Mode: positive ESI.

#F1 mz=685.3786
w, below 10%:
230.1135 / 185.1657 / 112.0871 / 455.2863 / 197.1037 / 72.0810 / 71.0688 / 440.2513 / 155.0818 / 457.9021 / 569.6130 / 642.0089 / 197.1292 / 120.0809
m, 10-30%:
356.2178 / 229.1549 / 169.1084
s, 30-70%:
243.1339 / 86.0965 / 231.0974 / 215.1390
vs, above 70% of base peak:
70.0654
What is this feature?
C31H53N6O11+; most likely C31H52N6O11 as [M+H]+. No structure assigned. Eluted at 247 s.
Annotated peaks: m/z 70.0654 C4H8N+; m/z 72.0810 C4H10N+; m/z 86.0965 C5H12N+; m/z 112.0871 C5H10N3+; m/z 155.0818 C7H11N2O2+; m/z 169.1084 C7H13N4O+; m/z 185.1657 C10H21N2O+; m/z 197.1037 C8H13N4O2+; m/z 215.1390 C10H19N2O3+; m/z 229.1549 C11H21N2O3+; m/z 230.1135 C9H16N3O4+; m/z 231.0974 C9H15N2O5+; m/z 243.1339 C11H19N2O4+; m/z 356.2178 C17H30N3O5+

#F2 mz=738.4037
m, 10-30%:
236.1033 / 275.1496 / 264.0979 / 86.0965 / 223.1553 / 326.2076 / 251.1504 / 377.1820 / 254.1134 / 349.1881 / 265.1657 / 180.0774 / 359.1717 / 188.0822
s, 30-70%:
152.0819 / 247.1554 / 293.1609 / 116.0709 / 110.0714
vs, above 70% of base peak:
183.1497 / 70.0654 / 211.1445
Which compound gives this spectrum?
C34H56N7O11+; most likely C34H55N7O11 as [M+H]+. No structure assigned. Eluted at 255 s.
Annotated peaks: m/z 70.0654 C4H8N+; m/z 86.0965 C5H12N+; m/z 110.0714 C5H8N3+; m/z 116.0709 C5H10NO2+; m/z 152.0819 C7H10N3O+; m/z 180.0774 C8H10N3O2+; m/z 183.1497 C10H19N2O+; m/z 188.0822 C10H10N3O+; m/z 211.1445 C11H19N2O2+; m/z 236.1033 C11H14N3O3+; m/z 254.1134 C11H16N3O4+; m/z 264.0979 C12H14N3O4+; m/z 275.1496 C13H23O6+; m/z 326.2076 C16H28N3O4+; m/z 349.1881 C17H25N4O4+
Ranked candidates for C34H55N7O11 [M+H]+: 0.13 CC(C)CC(NC(=O)C1CCCN1C(=O)C(CC(C)C)NC(=O)C(Cc1cnc[nH]1)NCC(=O)C(O)C(O)C(O)CO)C(=O)N1CCCC1C(=O)O (in silico); 0.87 not listed

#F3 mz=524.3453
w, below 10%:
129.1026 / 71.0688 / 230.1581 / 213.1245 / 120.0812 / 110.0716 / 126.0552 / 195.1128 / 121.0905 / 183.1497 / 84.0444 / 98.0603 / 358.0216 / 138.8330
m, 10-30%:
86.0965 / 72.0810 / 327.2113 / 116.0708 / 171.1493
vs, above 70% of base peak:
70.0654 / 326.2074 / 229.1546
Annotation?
[M+H]+ of C26H45N5O6; a weak lead is CC(C)CC(NC(=O)C(N)C(C)C)C(=O)N1CCCC1C(=O)NC(C(=O)N1CCCC1C(=O)O)C(C)C or something close to it. Class: Polypeptides. A better scan would help confirm this. Eluted at 244 s.
Annotated peaks: m/z 70.0654 C4H8N+; m/z 72.0810 C4H10N+; m/z 86.0965 C5H12N+; m/z 116.0708 C5H10NO2+; m/z 129.1026 C6H13N2O+; m/z 171.1493 C9H19N2O+; m/z 229.1546 C11H21N2O3+; m/z 326.2074 C16H28N3O4+ loss of C10H18N2O2
Ranked candidates for C26H45N5O6 [M+H]+: 0.52 CC(C)CC(NC(=O)C(N)C(C)C)C(=O)N1CCCC1C(=O)NC(C(=O)N1CCCC1C(=O)O)C(C)C; 0.03 CCC(C)C(NC(=O)C(N)C(C)C)C(=O)N1CCCC1C(=O)NC(C(=O)N1CCCC1C(=O)O)C(C)C (in silico); 0.45 not listed

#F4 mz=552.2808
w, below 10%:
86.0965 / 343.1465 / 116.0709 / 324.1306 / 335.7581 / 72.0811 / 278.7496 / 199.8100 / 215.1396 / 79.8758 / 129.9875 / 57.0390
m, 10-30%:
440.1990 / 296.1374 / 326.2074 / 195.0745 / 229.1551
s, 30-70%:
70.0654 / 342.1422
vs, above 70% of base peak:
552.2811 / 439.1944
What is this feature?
C27H39N5NaO6+; most likely C27H39N5O6 as [M+Na]+. No structure assigned. Eluted at 281 s.
Annotated peaks: m/z 70.0654 C4H8N+; m/z 72.0811 C4H10N+; m/z 86.0965 C5H12N+; m/z 116.0709 C5H10NO2+; m/z 195.0745 C7H12N2NaO3+; m/z 215.1396 C10H19N2O3+; m/z 229.1551 C11H21N2O3+; m/z 296.1374 C15H19N3NaO2+; m/z 324.1306 C13H18N5O5+; m/z 326.2074 C16H28N3O4+; m/z 552.2811 C27H39N5NaO6+ (precursor)
Ranked candidates for C27H39N5O6 [M+Na]+: 0.07 CCC(C)C(NC(=O)C1CCCN1C(=O)C(Cc1ccccc1)NC(=O)CNC(=O)C1CCCN1)C(=O)O (in silico); 0.04 CCC(C)C(NC(=O)C1CCCN1C(=O)C(Cc1ccccc1)NC(=O)C1CCCN1C(=O)CN)C(=O)O; 0.03 CC(C)CC(NC(=O)C1CCCN1C(=O)C(Cc1ccccc1)NC(=O)CNC(=O)C1CCCN1)C(=O)O (in silico); 0.86 not listed

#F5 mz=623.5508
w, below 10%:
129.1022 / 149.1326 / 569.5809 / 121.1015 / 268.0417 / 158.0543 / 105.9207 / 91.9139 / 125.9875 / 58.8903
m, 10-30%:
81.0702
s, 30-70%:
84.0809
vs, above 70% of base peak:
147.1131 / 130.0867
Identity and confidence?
Formula candidates: C41H71N2O2+ (score 0.63, explains 74%). If right, neutral C41H70N2O2, [M+H]+. Under C41H71N2O2+: main product ions: 149.1326 C11H17+, 147.1131 C6H15N2O2+, 130.0867 C6H12NO2+, 129.1022 C6H13N2O+, 84.0809 C5H10N+, 81.0702 C6H9+. Eluted at 375 s.

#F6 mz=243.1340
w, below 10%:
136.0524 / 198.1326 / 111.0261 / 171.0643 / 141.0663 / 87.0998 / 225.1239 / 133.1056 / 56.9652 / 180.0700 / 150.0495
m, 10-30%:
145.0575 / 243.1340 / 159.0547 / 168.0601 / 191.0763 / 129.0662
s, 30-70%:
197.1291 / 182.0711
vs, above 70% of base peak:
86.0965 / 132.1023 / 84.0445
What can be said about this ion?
C11H19N2O4+; most likely C11H18N2O4 as [M+H]+. No structure assigned. Class: Carboxylic acids and derivatives. Eluted at 207 s.
Annotated peaks: m/z 84.0445 C4H6NO+ loss of C7H13NO3; m/z 86.0965 C5H12N+ loss of C6H7NO4; m/z 129.0662 C5H9N2O2+ loss of C6H10O2; m/z 132.1023 C6H14NO2+ loss of C5H5NO2; m/z 141.0663 C6H9N2O2+ loss of C5H10O2; m/z 159.0547 C9H7N2O+ loss of C2H12O3; m/z 197.1291 C10H17N2O2+ loss of CH2O2; m/z 225.1239 C11H17N2O3+ loss of H2O; m/z 243.1340 C11H19N2O4+ (precursor)
Ranked candidates for C11H18N2O4 [M+H]+: 0.07 3-(5-butan-2-yl-3,6-dioxopiperazin-2-yl)propanoic acid, CCC(C)C1NC(=O)C(CCC(=O)O)NC1=O; 0.06 PyroglutamylIsoleucine, CCC(C)C(NC(=O)C1CCC(=O)N1)C(=O)O; 0.05 Pyroglutamylleucine, CC(C)CC(NC(=O)C1CCC(=O)N1)C(=O)O; 0.82 not listed

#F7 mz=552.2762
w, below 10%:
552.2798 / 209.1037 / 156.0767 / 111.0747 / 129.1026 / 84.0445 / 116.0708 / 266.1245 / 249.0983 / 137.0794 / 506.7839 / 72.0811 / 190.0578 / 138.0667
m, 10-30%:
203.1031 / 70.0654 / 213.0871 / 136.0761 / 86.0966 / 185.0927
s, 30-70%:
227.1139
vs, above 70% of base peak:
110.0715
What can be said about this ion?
Tentative composition C24H38N7O8+. A better scan would help confirm this. Eluted at 158 s.
Annotated peaks: m/z 70.0654 C4H8N+; m/z 86.0966 C5H12N+; m/z 110.0715 C5H8N3+; m/z 136.0761 C8H10NO+; m/z 156.0767 C6H10N3O2+; m/z 185.0927 C8H13N2O3+; m/z 203.1031 C8H15N2O4+; m/z 209.1037 C9H13N4O2+; m/z 213.0871 C9H13N2O4+; m/z 552.2798 C24H38N7O8+ (precursor)

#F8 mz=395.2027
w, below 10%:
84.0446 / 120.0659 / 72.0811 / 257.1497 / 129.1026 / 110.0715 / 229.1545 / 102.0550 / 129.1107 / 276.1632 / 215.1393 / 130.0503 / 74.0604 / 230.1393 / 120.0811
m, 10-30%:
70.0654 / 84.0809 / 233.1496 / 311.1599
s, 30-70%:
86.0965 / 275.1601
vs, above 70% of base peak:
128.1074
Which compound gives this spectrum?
Tentative composition C16H31N2O9+. Eluted at 149 s.
Annotated peaks: m/z 70.0654 C4H8N+; m/z 72.0811 C4H10N+; m/z 84.0446 C4H6NO+; m/z 84.0809 C5H10N+; m/z 86.0965 C5H12N+; m/z 102.0550 C4H8NO2+; m/z 120.0659 C4H10NO3+; m/z 128.1074 C7H14NO+; m/z 129.1026 C6H13N2O+; m/z 215.1393 C10H19N2O3+ loss of C6H12O6; m/z 229.1545 C11H21N2O3+ loss of C5H10O6; m/z 233.1496 C10H21N2O4+ loss of C6H10O5; m/z 257.1497 C12H21N2O4+ loss of C4H10O5; m/z 275.1601 C12H23N2O5+ loss of C4H8O4; m/z 311.1599 C15H23N2O5+ loss of CH8O4

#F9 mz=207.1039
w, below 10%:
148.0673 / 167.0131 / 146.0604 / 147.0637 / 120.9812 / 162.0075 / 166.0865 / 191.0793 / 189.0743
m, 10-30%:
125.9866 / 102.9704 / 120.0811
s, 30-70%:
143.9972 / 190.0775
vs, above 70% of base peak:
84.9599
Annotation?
Reads as calcium adduct ion (CaC9H20ONa+). Eluted at 140 s.

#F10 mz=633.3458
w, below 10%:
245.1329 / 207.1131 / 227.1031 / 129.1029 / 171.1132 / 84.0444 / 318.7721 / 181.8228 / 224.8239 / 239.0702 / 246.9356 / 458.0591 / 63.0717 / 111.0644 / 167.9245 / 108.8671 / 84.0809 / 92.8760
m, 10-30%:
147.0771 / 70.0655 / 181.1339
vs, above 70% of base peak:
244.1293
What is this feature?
Low-mass fragments fit 147.0771 C5H11N2O3+, 70.0655 C4H8N+. Formula candidates: C27H49N6O11+ (score 0.28, explains 71%). Eluted at 76 s.

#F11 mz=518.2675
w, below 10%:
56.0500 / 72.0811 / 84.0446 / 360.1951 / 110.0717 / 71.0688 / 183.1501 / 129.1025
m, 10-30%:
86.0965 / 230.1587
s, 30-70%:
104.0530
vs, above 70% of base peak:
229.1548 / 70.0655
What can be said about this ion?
Low-mass fragments fit 86.0965 C5H12N+, 72.0811 C4H10N+, 70.0655 C4H8N+, 56.0500 C3H6N+. Eluted at 228 s.

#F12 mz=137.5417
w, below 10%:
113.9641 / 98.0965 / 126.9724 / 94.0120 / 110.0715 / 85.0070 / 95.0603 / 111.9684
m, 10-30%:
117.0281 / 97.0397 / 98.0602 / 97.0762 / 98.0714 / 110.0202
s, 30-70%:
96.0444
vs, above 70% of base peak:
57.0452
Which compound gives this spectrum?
Not annotated. Eluted at 370 s.

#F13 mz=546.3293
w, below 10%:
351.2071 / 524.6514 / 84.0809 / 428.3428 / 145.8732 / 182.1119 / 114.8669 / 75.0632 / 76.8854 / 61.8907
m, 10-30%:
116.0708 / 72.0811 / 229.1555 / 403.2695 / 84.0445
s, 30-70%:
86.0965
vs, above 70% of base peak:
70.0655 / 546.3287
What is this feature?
Tentative composition C28H44N5O6+. Eluted at 251 s.
Annotated peaks: m/z 70.0655 C4H8N+; m/z 72.0811 C4H10N+; m/z 84.0445 C4H6NO+; m/z 84.0809 C5H10N+; m/z 86.0965 C5H12N+; m/z 116.0708 C5H10NO2+; m/z 229.1555 C11H21N2O3+; m/z 351.2071 C22H27N2O2+ loss of C6H17N3O4; m/z 546.3287 C28H44N5O6+ (precursor)

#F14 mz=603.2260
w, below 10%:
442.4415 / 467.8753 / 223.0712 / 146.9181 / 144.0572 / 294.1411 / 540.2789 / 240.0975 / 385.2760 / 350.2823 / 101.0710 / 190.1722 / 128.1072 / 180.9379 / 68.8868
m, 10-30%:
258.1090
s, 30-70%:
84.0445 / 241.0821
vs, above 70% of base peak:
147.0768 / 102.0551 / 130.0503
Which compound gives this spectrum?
C23H35N6O13+; most likely C23H34N6O13 as [M+H]+. No structure assigned. Eluted at 49 s.
Annotated peaks: m/z 84.0445 C4H6NO+; m/z 101.0710 C4H9N2O+; m/z 102.0551 C4H8NO2+; m/z 128.1072 C7H14NO+; m/z 130.0503 C5H8NO3+; m/z 147.0768 C5H11N2O3+; m/z 223.0712 C10H11N2O4+; m/z 240.0975 C10H14N3O4+; m/z 241.0821 C10H13N2O5+; m/z 258.1090 C10H16N3O5+; m/z 294.1411 C9H20N5O6+

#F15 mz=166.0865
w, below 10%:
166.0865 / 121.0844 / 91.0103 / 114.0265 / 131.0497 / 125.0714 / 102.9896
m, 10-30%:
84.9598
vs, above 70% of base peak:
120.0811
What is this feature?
Tentative composition C9H12NO2+. Possibly formed in the source. Eluted at 151 s.
Annotated peaks: m/z 120.0811 C8H10N+ loss of CH2O2; m/z 166.0865 C9H12NO2+ (precursor)

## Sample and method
Organism or sample type: Staphylococcus aureus
Acquired on: Q Exactive
Preparation in this study: Culture supernatant sampled every 30 min; reverse-phase C18 LC-MS/MS on a Q Exactive, electrospray positive mode.
Sample metadata: time: 30 min; material: culture supernatant; strain: USA300; method: C18 reverse phase, positive ESI, Q Exactive; medium: RPMI + 10% LB
Dataset: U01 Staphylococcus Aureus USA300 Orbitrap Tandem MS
